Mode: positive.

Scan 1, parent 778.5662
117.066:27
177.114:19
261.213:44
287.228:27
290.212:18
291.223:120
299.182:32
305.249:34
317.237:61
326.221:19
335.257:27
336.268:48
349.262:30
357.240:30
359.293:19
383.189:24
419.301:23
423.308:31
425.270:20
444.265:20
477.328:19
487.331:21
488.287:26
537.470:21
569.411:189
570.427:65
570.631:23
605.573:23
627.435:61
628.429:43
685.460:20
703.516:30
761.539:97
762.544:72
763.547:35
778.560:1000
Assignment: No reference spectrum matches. Formula: undetermined. Neutral losses: NH3 to 761.539. Elutes at 29.0 min.

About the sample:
Organisms in the study include: Salinispora, Pseudomonas stutzeri, Pseudomonas plecoglossicida, Bacillus velezensis
MS platform: micrOTOF-Q II
Preparation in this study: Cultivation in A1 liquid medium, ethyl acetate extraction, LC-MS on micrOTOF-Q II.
This injection: material: culture extract; extract: ethyl acetate; medium: A1 liquid medium
Study: Dataset Creation from GNPS Molcular Networking - LOTE03
MassIVE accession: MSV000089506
